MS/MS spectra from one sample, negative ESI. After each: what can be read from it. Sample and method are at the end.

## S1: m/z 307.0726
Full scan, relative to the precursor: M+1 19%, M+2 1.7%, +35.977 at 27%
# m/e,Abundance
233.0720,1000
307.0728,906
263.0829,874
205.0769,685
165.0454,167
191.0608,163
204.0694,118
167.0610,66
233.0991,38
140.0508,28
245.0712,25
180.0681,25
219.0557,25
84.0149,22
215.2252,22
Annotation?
Likely Flazin, O=C(O)c1cc2c([nH]c3ccccc32)c(-c2ccc(CO)o2)n1 (C17H12N2O4, [M-H]-). Likely class: Harmala alkaloids. Observed at 32 s. Collision energy 57.
Candidates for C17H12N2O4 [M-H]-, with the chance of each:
  Flazin, O=C(O)c1cc2c([nH]c3ccccc32)c(-c2ccc(CO)o2)n1 0.75
  something else 0.25
Annotated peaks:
  167.0610 C11H7N2-
  191.0608 C13H7N2-
  205.0769 C14H9N2-
  233.0720 C15H9N2O- loss of C2H2O3
  263.0829 C16H11N2O2- loss of CO2
  307.0728 C17H11N2O4- (precursor)

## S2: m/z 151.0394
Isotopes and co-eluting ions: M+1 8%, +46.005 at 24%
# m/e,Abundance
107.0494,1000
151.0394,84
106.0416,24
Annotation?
Ion C8H7O3-, likely [M-H]- of C8H8O3; structure open. Likely class: Benzene and substituted derivatives. Observed at 31 s. Collision energy 57.
Candidates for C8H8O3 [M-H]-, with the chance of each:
  2-Hydroxyphenylacetic acid, O=C(O)Cc1ccccc1O 0.28
  4-hydroxy-3-methylbenzoic acid, Cc1cc(C(=O)O)ccc1O 0.08
  3-Methylsalicylic acid, Cc1cccc(C(=O)O)c1O 0.07
  6-Methylsalicylic acid, Cc1cccc(O)c1C(=O)O 0.06
  5-Methylsalicylic acid, Cc1ccc(O)c(C(=O)O)c1 0.04
  something else 0.47
Annotated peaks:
  107.0494 C7H7O- loss of CO2
  151.0394 C8H7O3- (precursor)

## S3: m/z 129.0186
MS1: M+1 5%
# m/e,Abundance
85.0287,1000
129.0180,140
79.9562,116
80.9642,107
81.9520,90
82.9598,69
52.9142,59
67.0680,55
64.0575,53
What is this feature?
Ion C5H5O4-, likely [M-H]- of C5H6O4; structure open. Observed at 33 s. Collision energy 57.
Candidates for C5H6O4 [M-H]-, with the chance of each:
  Citraconic acid, CC(=CC(=O)O)C(=O)O 0.11
  Itaconic acid, C=C(CC(=O)O)C(=O)O 0.07
  2-(4-oxooxetan-2-yl)acetic acid, O=C(O)CC1CC(=O)O1 0.05
  3-acetyloxirane-2-carboxylic acid, CC(=O)C1OC1C(=O)O 0.03
  something else 0.74
Annotated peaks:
  85.0287 C4H5O2- loss of CO2
  129.0180 C5H5O4- (precursor)

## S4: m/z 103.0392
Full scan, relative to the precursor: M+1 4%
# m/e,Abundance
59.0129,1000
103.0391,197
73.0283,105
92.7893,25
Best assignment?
Composition C4H7O3-; not identified further. Observed at 36 s. Collision energy 57.
Annotated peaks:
  59.0129 C2H3O2- loss of C2H4O
  73.0283 C3H5O2- loss of CH2O
  103.0391 C4H7O3- (precursor)

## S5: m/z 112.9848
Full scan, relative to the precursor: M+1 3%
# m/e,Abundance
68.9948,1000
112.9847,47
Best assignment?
Likely Trifluoroacetic acid, O=C(O)C(F)(F)F (C2HF3O2, [M-H]-). Likely class: Carboxylic acids and derivatives. A better scan would help confirm this. Observed at 33 s. Collision energy 57.
Candidates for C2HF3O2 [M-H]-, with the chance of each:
  Trifluoroacetic acid, O=C(O)C(F)(F)F 0.78
  something else 0.22
Annotated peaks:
  68.9948 CF3- loss of CO2
  112.9847 C2F3O2- (precursor)

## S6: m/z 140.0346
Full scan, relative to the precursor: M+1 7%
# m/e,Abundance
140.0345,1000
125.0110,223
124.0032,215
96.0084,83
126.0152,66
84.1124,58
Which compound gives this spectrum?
Tentative composition C6H6NO3-. Observed at 29 s. Collision energy 57.
Annotated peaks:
  96.0084 C4H2NO2- loss of C2H4O
  140.0345 C6H6NO3- (precursor)

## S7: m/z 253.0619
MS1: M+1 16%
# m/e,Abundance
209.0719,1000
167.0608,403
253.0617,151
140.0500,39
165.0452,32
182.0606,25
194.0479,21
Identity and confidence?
[M-H]- of C14H10N2O3; best candidate, uncertain: 9H-Pyrido(3,4-b)indole-3-carboxylic acid, 1-acetyl-, CC(=O)c1nc(C(=O)O)cc2c1[nH]c1ccccc12. Likely class: Harmala alkaloids. Observed at 29 s. Collision energy 57.
Candidates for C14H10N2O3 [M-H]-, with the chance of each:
  9H-Pyrido(3,4-b)indole-3-carboxylic acid, 1-acetyl-, CC(=O)c1nc(C(=O)O)cc2c1[nH]c1ccccc12 0.65
  1-acetylpyrido[3,4-b]indole-1-carboxylic acid, CC(=O)C1(C(=O)O)N=CC=C2C1=Nc1ccccc12 0.06
  6-acetyl-9H-pyrido[3,4-b]indole-3-carboxylic acid, CC(=O)c1ccc2[nH]c3cnc(C(=O)O)cc3c2c1 0.03
  something else 0.26
Annotated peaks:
  167.0608 C11H7N2- loss of C3H2O3
  209.0719 C13H9N2O- loss of CO2
  253.0617 C14H9N2O3- (precursor)

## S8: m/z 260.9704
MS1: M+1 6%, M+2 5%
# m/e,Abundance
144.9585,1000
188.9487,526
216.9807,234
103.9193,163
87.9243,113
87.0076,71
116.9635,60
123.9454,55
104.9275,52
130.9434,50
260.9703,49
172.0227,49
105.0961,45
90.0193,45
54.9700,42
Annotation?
Likely inorganic or metal-containing ion. Observed at 36 s. Collision energy 57.

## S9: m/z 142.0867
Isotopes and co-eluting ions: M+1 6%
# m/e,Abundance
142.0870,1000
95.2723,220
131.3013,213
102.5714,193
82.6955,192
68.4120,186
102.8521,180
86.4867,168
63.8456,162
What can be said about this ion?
Composition C7H12NO2-; not identified further. May be an in-source fragment. Some main peaks are unassigned, so the spectrum may be mixed. Observed at 30 s. Collision energy 57.

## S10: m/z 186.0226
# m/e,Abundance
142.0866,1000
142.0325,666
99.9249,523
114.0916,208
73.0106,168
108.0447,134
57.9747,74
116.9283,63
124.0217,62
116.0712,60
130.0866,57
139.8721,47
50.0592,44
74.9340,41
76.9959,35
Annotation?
Tentative composition C7H8NO3S-. Some main peaks are unassigned, so the spectrum may be mixed. The spectrum may be mixed. Observed at 37 s. Collision energy 57.

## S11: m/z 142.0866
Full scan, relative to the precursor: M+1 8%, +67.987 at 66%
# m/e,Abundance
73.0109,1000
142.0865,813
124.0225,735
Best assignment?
Tentative composition C7H12NO2-. A better scan would help confirm this. Observed at 35 s. Collision energy 57.

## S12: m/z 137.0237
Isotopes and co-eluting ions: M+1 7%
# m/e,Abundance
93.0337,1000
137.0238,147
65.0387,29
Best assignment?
[M-H]- of C7H6O3; best candidate, uncertain: Salicylic acid, O=C(O)c1ccccc1O. Observed at 32 s. Collision energy 57.
Candidates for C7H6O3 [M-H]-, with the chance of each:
  Salicylic acid, O=C(O)c1ccccc1O 0.54
  4-Hydroxybenzoic acid, O=C(O)c1ccc(O)cc1 0.13
  5-oxocyclohexa-1,3-diene-1-carboxylic acid, O=C1C=CC=C(C(=O)O)C1 0.04
  something else 0.29
Annotated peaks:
  93.0337 C6H5O- loss of CO2
  137.0238 C7H5O3- (precursor)

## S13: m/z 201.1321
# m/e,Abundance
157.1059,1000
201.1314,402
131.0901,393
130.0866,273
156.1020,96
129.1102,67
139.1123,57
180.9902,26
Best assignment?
Composition C10H18NO3-; not identified further. The selected precursor is its M+1 isotope peak. The spectrum may be mixed. Observed at 32 s. Collision energy 57.

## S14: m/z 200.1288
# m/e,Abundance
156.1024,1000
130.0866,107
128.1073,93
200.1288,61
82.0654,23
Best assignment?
Ion C10H18NO3-, likely [M-H]- of C10H19NO3; structure open. Likely class: Carboxylic acids and derivatives. The spectrum may be mixed. Observed at 30 s. Collision energy 57.
Annotated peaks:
  128.1073 C7H14NO- loss of C3H4O2
  130.0866 C6H12NO2- loss of C4H6O
  156.1024 C8H14NO2- loss of C2H4O
  200.1288 C10H18NO3- (precursor)

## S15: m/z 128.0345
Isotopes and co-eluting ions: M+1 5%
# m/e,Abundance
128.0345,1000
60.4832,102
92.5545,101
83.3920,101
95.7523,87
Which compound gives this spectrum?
Tentative composition C5H6NO3-. A better scan would help confirm this. Observed at 36 s. Collision energy 57.

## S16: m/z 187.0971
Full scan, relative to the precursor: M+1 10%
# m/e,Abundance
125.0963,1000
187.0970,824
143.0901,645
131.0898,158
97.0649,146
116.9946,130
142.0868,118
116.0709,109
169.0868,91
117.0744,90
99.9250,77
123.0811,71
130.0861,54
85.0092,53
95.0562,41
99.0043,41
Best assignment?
Likely Azelaic acid, O=C(O)CCCCCCCC(=O)O (C9H16O4, [M-H]-). Observed at 32 s. Collision energy 57.

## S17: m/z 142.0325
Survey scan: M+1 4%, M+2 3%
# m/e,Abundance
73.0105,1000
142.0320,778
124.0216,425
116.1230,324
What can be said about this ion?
Tentative composition C6H8NOS-. Observed at 37 s. Collision energy 57.
Annotated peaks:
  73.0105 C3H5S- loss of C3H3NO
  124.0216 C6H6NS- loss of H2O
  142.0320 C6H8NOS- (precursor)

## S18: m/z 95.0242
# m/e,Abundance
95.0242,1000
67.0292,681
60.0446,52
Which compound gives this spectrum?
Tentative composition C4H3N2O-. A better scan would help confirm this. Observed at 35 s. Collision energy 57.
Candidates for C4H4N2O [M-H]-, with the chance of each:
  1H-pyrimidin-6-one, O=c1ccnc[nH]1 0.14
  something else 0.86
Annotated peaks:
  67.0292 C3H3N2- loss of CO
  95.0242 C4H3N2O- (precursor)

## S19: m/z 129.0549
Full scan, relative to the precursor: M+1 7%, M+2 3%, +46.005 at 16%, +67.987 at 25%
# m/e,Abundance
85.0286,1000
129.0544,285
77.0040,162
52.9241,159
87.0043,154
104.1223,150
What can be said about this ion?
Ion C6H9O3-, likely [M-H]- of C6H10O3; structure open. Observed at 36 s. Collision energy 57.
Candidates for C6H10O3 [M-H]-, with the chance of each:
  2-Oxohexanoic acid, CCCCC(=O)C(=O)O 0.29
  4-methyl-2-oxopentanoic acid, CC(C)CC(=O)C(=O)O 0.05
  something else 0.66
Annotated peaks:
  85.0286 C4H5O2- loss of C2H4O
  129.0544 C6H9O3- (precursor)

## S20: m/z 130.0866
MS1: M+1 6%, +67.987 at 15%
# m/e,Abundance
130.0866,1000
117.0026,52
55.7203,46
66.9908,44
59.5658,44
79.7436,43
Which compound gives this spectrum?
Composition C6H12NO2-; not identified further. A better scan would help confirm this. Observed at 37 s. Collision energy 57.

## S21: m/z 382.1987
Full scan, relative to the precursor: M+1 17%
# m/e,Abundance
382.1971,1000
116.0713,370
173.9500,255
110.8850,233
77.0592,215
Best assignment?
Ion C18H28N3O6-, likely [M-H]- of C18H29N3O6; structure open. A better scan would help confirm this. Observed at 34 s. Collision energy 57.
Annotated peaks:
  116.0713 C5H10NO2-
  382.1971 C18H28N3O6- (precursor)

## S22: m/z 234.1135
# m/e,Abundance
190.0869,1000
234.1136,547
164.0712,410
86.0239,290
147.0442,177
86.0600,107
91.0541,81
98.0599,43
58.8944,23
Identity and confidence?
Likely Phe-C4:0, CCCC(=O)NC(Cc1ccccc1)C(=O)O (C13H17NO3, [M-H]-). Likely class: Carboxylic acids and derivatives. The spectrum may be mixed. Observed at 31 s. Collision energy 57.
Candidates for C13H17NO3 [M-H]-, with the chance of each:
  Phe-C4:0, CCCC(=O)NC(Cc1ccccc1)C(=O)O 0.76
  2-(2-methylpropanoylamino)-3-phenylpropanoic acid, CC(C)C(=O)NC(Cc1ccccc1)C(=O)O 0.10
  something else 0.14
Annotated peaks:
  86.0239 C3H4NO2-
  86.0600 C4H8NO- (*NC(=O)CCC)
  91.0541 C7H7- (*Cc1ccccc1)
  98.0599 C5H8NO-
  147.0442 C9H7O2- (*C(Cc1ccccc1)C(=O)O)
  164.0712 C9H10NO2- (*NC(Cc1ccccc1)C(=O)O)
  190.0869 C11H12NO2- loss of C2H4O
  234.1136 C13H16NO3- (precursor)

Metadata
Acquired on: Thermo Q Exactive HF hybrid Orbitrap
Run details: medium: Brain Heart Infusion; run type: medium control; treatment: vehicle (DMSO); material: bacterial growth medium; dose: 20 µM; chromatography: HILIC; ACQUITY UPLC BEH Amide (150 x 2.1mm,1.7um)
Project: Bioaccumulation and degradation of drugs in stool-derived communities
